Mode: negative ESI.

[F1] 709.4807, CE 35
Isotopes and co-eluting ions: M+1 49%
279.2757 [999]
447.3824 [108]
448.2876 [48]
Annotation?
Ion formula probably C40H70O8P-. A better scan would help confirm this. Some main peaks are unassigned, so the spectrum may be mixed. RT = 5242 s

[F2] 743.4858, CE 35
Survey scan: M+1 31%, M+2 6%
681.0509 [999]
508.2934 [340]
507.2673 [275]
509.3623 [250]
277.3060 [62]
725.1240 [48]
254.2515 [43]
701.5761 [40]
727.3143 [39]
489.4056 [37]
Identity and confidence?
Ion formula probably C40H72O10P-. Some main peaks are unassigned, so the spectrum may be mixed. RT = 5249 s

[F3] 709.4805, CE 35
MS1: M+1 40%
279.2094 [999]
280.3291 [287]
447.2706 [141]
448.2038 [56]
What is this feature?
Tentatively CCCCCC=CCC=CCCCCCCCC(=O)OCC(COP(=O)(O)OC)OC(=O)CCCCCCCC=CCC=CCCCCC or a related isomer (C40H71O8P, [M-H]-). A better scan would help confirm this. (p = 0.67). RT = 5264 s.
Peaks:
279.2094 = C14H32O3P-
Structure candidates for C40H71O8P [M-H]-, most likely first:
CCCCCC=CCC=CCCCCCCCC(=O)OCC(COP(=O)(O)OC)OC(=O)CCCCCCCC=CCC=CCCCCC: 13%
CCCCC=CCC=CCCCCCCCC(=O)OCC(COP(=O)(O)OCC)OC(=O)CCCCCCCC=CCC=CCCCCC: 9%
CCCC=CCC=CCCCCCCCC(=O)OCC(COP(=O)(O)OCCC)OC(=O)CCCCCCCC=CCC=CCCCCC: 4%
not listed: 74%

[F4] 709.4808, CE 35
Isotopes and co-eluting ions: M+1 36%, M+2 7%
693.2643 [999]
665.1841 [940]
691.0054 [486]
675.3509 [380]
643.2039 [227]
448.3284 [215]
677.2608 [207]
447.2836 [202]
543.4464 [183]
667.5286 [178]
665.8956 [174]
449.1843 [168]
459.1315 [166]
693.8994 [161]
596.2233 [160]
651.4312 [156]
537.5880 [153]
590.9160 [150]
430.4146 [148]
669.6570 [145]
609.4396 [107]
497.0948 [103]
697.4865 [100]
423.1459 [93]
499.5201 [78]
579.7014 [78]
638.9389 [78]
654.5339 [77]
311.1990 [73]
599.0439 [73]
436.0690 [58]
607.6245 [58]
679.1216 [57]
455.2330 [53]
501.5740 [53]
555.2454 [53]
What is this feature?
Ion formula probably C40H70O8P-. A better scan would help confirm this. Some main peaks are unassigned, so the spectrum may be mixed. RT = 5269 s

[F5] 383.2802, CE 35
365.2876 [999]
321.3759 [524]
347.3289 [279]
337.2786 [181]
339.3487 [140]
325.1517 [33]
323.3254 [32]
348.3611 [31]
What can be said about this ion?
Ion formula probably C22H39O5-. Some main peaks are unassigned, so the spectrum may be mixed. RT = 5266 s

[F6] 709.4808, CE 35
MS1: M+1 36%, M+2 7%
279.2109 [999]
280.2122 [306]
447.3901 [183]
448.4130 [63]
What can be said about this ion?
Tentatively CCCCCC=CCC=CCCCCCCCC(=O)OCC(COP(=O)(O)OC)OC(=O)CCCCCCCC=CCC=CCCCCC or a related isomer (C40H71O8P, [M-H]-). A better scan would help confirm this. (p = 0.67). RT = 5268 s.
Peaks:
279.2109 = C21H27-
Structure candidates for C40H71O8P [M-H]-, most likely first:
CCCCCC=CCC=CCCCCCCCC(=O)OCC(COP(=O)(O)OC)OC(=O)CCCCCCCC=CCC=CCCCCC: 13%
CCCCC=CCC=CCCCCCCCC(=O)OCC(COP(=O)(O)OCC)OC(=O)CCCCCCCC=CCC=CCCCCC: 9%
CCCC=CCC=CCCCCCCCC(=O)OCC(COP(=O)(O)OCCC)OC(=O)CCCCCCCC=CCC=CCCCCC: 4%
not listed: 74%

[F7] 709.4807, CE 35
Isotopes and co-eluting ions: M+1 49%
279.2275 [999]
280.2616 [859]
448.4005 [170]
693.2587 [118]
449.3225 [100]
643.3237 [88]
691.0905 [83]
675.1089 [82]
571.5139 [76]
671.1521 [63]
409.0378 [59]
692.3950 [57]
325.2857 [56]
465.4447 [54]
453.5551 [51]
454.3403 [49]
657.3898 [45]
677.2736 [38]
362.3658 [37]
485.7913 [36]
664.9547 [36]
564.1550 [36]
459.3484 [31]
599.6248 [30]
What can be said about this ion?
Ion formula probably C40H70O8P-. A better scan would help confirm this. RT = 5244 s

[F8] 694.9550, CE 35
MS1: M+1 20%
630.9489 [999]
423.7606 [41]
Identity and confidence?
Reads as inorganic or metal-containing ion. (p = 0.65). RT = 5246 s

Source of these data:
Mass spectrometer: LTQ-FT (Thermo Fisher Scientific)
Sample: blank injection
Project: LC-MS analysis of parsley
Repository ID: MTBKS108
